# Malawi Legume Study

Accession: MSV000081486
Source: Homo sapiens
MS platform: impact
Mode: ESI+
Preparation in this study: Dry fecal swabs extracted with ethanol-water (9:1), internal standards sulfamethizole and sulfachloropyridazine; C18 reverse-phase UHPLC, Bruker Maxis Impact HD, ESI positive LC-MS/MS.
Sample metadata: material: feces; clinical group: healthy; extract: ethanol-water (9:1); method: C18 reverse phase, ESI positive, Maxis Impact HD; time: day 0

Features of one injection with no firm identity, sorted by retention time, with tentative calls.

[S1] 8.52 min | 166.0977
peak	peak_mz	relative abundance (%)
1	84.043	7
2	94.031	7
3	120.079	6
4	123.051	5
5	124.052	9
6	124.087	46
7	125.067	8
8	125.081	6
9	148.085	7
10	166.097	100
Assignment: Ion formula probably C8H12N3O+.

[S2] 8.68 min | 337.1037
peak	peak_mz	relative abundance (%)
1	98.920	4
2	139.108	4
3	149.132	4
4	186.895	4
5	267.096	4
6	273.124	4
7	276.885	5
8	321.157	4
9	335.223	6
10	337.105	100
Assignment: Ion formula probably C18H18NaO5+. A better scan would help confirm this.

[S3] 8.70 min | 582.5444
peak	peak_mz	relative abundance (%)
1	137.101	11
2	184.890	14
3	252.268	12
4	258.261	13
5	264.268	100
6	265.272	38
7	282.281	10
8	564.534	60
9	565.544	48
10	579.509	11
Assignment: Probably Cer 36:1;O3, C36H71NO4, as [M+H]+.
Annotated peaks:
m/z 564.534 C36H70NO3+ (loss of H2O)
m/z 282.281 C18H36NO+
m/z 264.268 C18H34N+
m/z 252.268 C17H34N+

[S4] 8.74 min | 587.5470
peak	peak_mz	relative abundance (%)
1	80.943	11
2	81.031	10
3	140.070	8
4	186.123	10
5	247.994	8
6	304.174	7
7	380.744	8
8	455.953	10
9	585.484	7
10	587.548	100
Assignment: Ion formula probably C36H72N2NaO2+. Another ion of the same compound would help confirm this.

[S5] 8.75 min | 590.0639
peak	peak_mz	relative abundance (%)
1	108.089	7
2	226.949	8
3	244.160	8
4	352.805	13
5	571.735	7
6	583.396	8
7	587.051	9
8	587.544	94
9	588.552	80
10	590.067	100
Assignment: Reads as inorganic or metal-containing ion. A better scan would help confirm this.

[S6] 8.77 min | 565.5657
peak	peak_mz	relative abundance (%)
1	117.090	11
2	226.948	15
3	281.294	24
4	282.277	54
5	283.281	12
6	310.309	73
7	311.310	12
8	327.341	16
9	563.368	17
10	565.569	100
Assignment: Ion formula probably C36H73N2O2+.

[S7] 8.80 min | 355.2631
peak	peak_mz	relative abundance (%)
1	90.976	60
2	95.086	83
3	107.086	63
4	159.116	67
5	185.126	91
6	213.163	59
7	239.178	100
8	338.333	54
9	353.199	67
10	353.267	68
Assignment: Ion formula probably C24H35O2+.

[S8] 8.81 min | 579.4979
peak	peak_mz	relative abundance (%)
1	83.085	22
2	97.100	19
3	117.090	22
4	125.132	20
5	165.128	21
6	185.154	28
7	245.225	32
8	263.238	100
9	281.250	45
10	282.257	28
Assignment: Ion formula probably C36H67O5+. A better scan would help confirm this.
Annotated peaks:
m/z 263.238 C18H31O+
m/z 185.154 C11H21O2+
m/z 165.128 C11H17O+
m/z 125.132 C9H17+
m/z 117.090 C6H13O2+
m/z 83.085 C6H11+
Structure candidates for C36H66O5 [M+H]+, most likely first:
CCCCCCC(O)CC=CCCCCCCCC(=O)OC(CC=CCCCCCCCC(=O)O)CCCCCC 12%
CCCCCCC(O)CC=CCCCCCCCC(=O)OC(=O)CCCCCCCC=CCC(O)CCCCCC 6%
CCCCCC=CCC(CCCCCCCCC(=O)O)OC(CC=CCCCCC)CCCCCCCCC(=O)O 4%
other 78%

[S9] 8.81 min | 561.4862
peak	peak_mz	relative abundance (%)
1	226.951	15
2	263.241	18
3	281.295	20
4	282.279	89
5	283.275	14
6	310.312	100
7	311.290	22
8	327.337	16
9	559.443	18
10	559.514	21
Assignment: Ion formula probably C36H65O4+. A better scan would help confirm this. Some main peaks are unassigned, so the spectrum may be mixed.

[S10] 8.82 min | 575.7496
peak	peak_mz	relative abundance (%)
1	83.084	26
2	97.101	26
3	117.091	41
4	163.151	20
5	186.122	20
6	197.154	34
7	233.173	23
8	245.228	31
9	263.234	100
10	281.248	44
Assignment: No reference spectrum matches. Formula: undetermined. Small ions: 97.101 C7H13+.

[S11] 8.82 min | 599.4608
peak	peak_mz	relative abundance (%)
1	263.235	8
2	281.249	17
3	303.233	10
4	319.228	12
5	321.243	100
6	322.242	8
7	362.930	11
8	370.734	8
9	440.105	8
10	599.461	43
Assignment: Ion C36H64NaO5+, likely [M+Na]+ of C36H64O5; structure open. A better scan would help confirm this.
Annotated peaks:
m/z 599.461 precursor
m/z 321.243 C20H33O3+
m/z 319.228 C20H31O3+
m/z 303.233 C20H31O2+
m/z 281.249 C18H33O2+
m/z 263.235 C16H32NaO+

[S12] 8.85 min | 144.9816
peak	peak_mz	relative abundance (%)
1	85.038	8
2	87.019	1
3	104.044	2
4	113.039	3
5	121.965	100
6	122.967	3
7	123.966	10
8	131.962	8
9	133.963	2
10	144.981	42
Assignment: Reads as inorganic or metal-containing ion.

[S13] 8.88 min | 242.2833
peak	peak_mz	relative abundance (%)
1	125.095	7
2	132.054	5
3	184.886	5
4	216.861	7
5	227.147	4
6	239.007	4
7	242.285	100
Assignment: Composition C16H36N+; not identified further. A better scan would help confirm this.

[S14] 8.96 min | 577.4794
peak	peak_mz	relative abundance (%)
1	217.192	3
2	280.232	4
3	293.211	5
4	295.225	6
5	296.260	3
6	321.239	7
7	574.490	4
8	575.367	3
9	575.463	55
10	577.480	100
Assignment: Ion formula probably C36H65O5+. A better scan would help confirm this.

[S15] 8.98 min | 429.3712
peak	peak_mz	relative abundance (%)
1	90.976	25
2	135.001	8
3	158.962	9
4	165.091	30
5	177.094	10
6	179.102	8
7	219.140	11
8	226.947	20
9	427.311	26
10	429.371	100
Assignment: Composition C29H49O2+; not identified further. A better scan would help confirm this.

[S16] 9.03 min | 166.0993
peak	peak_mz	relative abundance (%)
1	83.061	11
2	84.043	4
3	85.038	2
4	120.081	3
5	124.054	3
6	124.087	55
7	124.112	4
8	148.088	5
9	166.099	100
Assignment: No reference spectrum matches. Formula: undetermined. Small ions: 124.087 C6H10N3+, 120.081 C8H10N+, 83.061 C4H7N2+.

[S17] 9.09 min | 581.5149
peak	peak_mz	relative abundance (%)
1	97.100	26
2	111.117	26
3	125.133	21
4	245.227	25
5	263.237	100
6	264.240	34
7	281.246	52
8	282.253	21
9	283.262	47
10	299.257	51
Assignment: [M+H]+ of C36H68O5; a weak lead is 12-[(Z,12R)-12-hydroxyoctadec-9-enoyl]oxyoctadecanoic acid, CCCCCCC(O)CC=CCCCCCCCC(=O)OC(CCCCCC)CCCCCCCCCCC(=O)O or something close to it. Class: Fatty Acyls.
Annotated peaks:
m/z 299.257 C18H35O3+
m/z 283.262 C18H35O2+
m/z 263.237 C18H31O+
m/z 245.227 C18H29+
m/z 125.133 C9H17+
m/z 111.117 C8H15+
m/z 97.100 C7H13+
Structure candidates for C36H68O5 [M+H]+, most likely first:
12-[(Z,12R)-12-hydroxyoctadec-9-enoyl]oxyoctadecanoic acid, CCCCCCC(O)CC=CCCCCCCCC(=O)OC(CCCCCC)CCCCCCCCCCC(=O)O 24%
other 76%

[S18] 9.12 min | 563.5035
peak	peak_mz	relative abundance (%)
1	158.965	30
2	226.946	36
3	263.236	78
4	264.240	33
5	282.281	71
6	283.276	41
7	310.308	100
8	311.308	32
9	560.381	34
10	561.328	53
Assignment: Composition C36H67O4+; not identified further. A better scan would help confirm this. Some main peaks are unassigned, so the spectrum may be mixed.

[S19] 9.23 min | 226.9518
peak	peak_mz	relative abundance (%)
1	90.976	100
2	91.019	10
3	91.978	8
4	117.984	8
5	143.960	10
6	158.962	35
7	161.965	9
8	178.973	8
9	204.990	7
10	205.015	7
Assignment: Likely salt cluster ion: C3HO4F3Na3+.

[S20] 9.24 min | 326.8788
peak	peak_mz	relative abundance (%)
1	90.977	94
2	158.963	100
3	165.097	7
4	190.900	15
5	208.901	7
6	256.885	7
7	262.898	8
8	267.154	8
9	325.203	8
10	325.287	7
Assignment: Likely salt cluster ion: C2H4O4Cl2F3Na3K+. A better scan would help confirm this.

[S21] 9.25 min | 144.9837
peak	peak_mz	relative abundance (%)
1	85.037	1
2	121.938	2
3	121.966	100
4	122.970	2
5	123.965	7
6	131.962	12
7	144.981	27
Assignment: Reads as inorganic or metal-containing ion.

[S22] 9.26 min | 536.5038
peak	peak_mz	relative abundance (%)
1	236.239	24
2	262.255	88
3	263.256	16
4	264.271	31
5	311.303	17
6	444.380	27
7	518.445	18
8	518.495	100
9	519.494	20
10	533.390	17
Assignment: Probably Cer 34:2;O2, C34H65NO3, as [M+H]+.

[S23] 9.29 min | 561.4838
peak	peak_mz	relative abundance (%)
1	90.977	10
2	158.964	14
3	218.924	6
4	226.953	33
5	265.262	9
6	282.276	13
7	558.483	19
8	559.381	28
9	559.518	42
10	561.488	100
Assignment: Composition C34H66NaO4+; not identified further. Another ion of the same compound would help confirm this.

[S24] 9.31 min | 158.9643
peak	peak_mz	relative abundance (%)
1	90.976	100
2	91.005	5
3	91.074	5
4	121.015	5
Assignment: Reads as inorganic or metal-containing ion.

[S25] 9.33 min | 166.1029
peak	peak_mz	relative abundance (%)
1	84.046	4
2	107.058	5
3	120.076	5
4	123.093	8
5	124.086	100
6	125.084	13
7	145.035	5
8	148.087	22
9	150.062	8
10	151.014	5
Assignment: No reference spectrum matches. Formula: undetermined.

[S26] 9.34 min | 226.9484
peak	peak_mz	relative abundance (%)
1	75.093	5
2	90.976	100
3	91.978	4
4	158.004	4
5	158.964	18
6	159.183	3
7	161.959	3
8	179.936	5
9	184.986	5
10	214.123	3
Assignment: Reads as inorganic or metal-containing ion.

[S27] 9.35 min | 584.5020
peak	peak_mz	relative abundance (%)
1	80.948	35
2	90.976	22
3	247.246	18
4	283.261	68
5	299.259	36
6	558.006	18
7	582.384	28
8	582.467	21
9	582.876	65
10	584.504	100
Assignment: Ion formula probably C36H67NNaO3+. Another ion of the same compound would help confirm this.

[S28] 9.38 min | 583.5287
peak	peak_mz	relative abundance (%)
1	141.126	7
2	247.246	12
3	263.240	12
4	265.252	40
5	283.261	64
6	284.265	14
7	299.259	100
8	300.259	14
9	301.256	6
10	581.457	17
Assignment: Composition C36H71O5+; not identified further. A better scan would help confirm this.
Annotated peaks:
m/z 299.259 C18H35O3+
m/z 265.252 C18H33O+
Structure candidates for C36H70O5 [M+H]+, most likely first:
12-(12-hydroxyoctadecanoyloxy)octadecanoic acid, CCCCCCC(O)CCCCCCCCCCC(=O)OC(CCCCCC)CCCCCCCCCCC(=O)O 13%
12-(7-hydroxyoctadecanoyloxy)octadecanoic acid, CCCCCCCCCCCC(O)CCCCCC(=O)OC(CCCCCC)CCCCCCCCCCC(=O)O 9%
2-(2-hexadecanoyloxyethoxy)ethyl hexadecanoate, CCCCCCCCCCCCCCCC(=O)OCCOCCOC(=O)CCCCCCCCCCCCCCC 3%
other 75%

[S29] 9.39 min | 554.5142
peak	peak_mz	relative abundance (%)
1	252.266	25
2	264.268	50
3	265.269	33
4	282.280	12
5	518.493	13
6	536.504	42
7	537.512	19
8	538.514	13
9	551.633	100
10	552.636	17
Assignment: Composition C34H68NO4+; not identified further. A better scan would help confirm this.

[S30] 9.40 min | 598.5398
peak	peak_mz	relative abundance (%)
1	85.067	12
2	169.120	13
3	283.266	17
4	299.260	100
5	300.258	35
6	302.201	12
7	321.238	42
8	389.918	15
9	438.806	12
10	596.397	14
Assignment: Ion C36H72NO5+, likely [M+NH4]+ of C36H68O5; structure open. Some main peaks are unassigned, so the spectrum may be mixed.
